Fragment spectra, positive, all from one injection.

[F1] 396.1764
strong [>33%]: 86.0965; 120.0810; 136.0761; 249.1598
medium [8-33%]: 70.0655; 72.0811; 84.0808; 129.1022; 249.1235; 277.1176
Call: Tentatively Glu-Phe-Thr, CC(O)C(NC(=O)C(Cc1ccccc1)NC(=O)C(N)CCC(=O)O)C(=O)O or a related isomer (C18H25N3O7, [M+H]+). It comes off at 1.3 min.
Chance of each structure for C18H25N3O7 [M+H]+: Glu-Phe-Thr, CC(O)C(NC(=O)C(Cc1ccccc1)NC(=O)C(N)CCC(=O)O)C(=O)O: 0.06; Phe-Glu-Thr, CC(O)C(NC(=O)C(CCC(=O)O)NC(=O)C(N)Cc1ccccc1)C(=O)O: 0.06; other: 0.88
Peaks: 277.1176 C14H17N2O4+ loss of C4H9NO3; 249.1598 C14H21N2O2+ loss of C4H5NO5; 249.1235 C13H17N2O3+ loss of C5H9NO4; 136.0761 C8H10NO+; 129.1022 C6H13N2O+; 120.0810 C8H10N+; 86.0965 C5H12N+; 84.0808 C5H10N+; 72.0811 C4H10N+; 70.0655 C4H8N+

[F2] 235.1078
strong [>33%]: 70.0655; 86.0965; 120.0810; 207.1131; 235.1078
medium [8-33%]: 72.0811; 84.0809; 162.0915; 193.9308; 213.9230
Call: C12H15N2O3+; most likely C12H14N2O3 as [M+H]+. No structure assigned. Class: Carboxylic acids and derivatives. It comes off at 1.6 min.
Chance of each structure: CYCLO(-PHE-SER), O=C1NC(Cc2ccccc2)C(=O)NC1CO as [M+H]+: 0.37; Ser-phe, NC(CO)C(=O)NC(Cc1ccccc1)C(=O)O as [M+H-H2O]+: 0.13; other: 0.50
Peaks: 235.1078 C12H15N2O3+ (precursor); 207.1131 C11H15N2O2+ loss of CO; 162.0915 C10H12NO+ loss of C2H3NO2; 120.0810 C8H10N+ loss of C4H5NO3; 84.0809 C5H10N+ loss of C7H5NO3; 72.0811 C4H10N+ loss of C8H5NO3; 70.0655 C4H8N+ loss of C8H7NO3

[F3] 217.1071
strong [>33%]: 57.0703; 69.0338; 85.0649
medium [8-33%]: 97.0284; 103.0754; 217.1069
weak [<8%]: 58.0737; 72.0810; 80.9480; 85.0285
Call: Ion formula probably C10H17O5+. It comes off at 3.0 min.
Peaks: 217.1069 C10H17O5+ (precursor); 103.0754 C5H11O2+ loss of C5H6O3; 97.0284 C5H5O2+ loss of C5H12O3; 85.0649 C5H9O+ loss of C5H8O4; 85.0285 C4H5O2+ loss of C6H12O3; 69.0338 C4H5O+ loss of C6H12O4; 57.0703 C4H9+ loss of C6H8O5

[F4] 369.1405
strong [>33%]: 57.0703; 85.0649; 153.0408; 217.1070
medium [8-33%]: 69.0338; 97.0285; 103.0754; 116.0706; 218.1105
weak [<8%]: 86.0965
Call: Small ions: 116.0706 C5H10NO2+, 103.0754 C5H11O2+, 97.0285 C5H5O2+, 86.0965 C5H12N+, 85.0649 C5H9O+, 69.0338 C4H5O+, 57.0703 C4H9+. Formula candidates: C15H21N4O7+ (86% of fragment height). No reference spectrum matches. It comes off at 3.0 min.

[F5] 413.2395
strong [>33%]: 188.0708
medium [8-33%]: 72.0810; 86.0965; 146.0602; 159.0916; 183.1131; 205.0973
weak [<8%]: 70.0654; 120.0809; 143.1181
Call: C19H33N4O6+; most likely C19H32N4O6 as [M+H]+. No structure assigned. This scan alone may not settle the call. It comes off at 3.0 min.
Peaks: 205.0973 C11H13N2O2+; 188.0708 C11H10NO2+; 183.1131 C9H15N2O2+; 159.0916 C10H11N2+; 146.0602 C9H8NO+; 120.0809 C8H10N+; 86.0965 C5H12N+; 72.0810 C4H10N+

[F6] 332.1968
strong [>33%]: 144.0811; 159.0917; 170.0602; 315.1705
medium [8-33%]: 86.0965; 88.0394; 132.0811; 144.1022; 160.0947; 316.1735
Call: Tentatively COC(=O)C(CC(C)C)NC(=O)C(N)Cc1c[nH]c2ccccc12 or a related isomer (C18H25N3O3, [M+H]+). Class: Carboxylic acids and derivatives. It comes off at 3.2 min.
Chance of each structure for C18H25N3O3 [M+H]+: COC(=O)C(CC(C)C)NC(=O)C(N)Cc1c[nH]c2ccccc12: 0.41; COC(=O)C(Cc1c[nH]c2ccccc12)NC(=O)C(N)CC(C)C: 0.11; other: 0.48
Peaks: 315.1705 C18H23N2O3+ loss of NH3; 170.0602 C11H8NO+ loss of C7H18N2O2; 159.0917 C10H11N2+ loss of C8H15NO3; 144.1022 C7H14NO2+ loss of C11H12N2O; 144.0811 C10H10N+ loss of C8H16N2O3; 132.0811 C9H10N+; 88.0394 C3H6NO2+; 86.0965 C5H12N+

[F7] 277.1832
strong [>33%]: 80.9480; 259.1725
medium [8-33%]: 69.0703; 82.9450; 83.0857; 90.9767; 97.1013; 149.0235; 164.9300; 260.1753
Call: Losses from the precursor: H2O to 259.1725. Small ions: 97.1013 C7H13+, 83.0857 C6H11+, 69.0703 C5H9+. No formula scored well. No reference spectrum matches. It comes off at 4.1 min.

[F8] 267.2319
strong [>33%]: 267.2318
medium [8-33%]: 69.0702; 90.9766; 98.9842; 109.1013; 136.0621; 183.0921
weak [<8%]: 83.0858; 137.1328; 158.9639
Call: Small ions: 137.1328 C10H17+, 109.1013 C8H13+, 83.0858 C6H11+, 69.0702 C5H9+. No formula scored well. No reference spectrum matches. It comes off at 5.7 min.

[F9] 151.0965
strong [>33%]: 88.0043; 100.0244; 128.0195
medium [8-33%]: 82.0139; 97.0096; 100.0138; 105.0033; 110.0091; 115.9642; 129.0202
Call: C6H15O4+; most likely C6H14O4 as [M+H]+. No structure assigned. Much of the strong signal is not assigned to this ion. It comes off at 6.0 min.

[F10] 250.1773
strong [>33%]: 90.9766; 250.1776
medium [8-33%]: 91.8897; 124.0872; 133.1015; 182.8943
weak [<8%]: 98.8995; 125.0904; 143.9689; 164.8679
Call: No formula scored well. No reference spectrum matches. It comes off at 8.2 min.

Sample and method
Organism: Bacteroides dorei
MS platform: Q Exactive
Preparation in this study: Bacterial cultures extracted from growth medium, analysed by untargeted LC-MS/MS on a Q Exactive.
Sample: treatment: no bile acids (control); time: 72 h; material: bacterial culture; strain: G000156075 | Phocaeicola dorei DSM 17855
Dataset: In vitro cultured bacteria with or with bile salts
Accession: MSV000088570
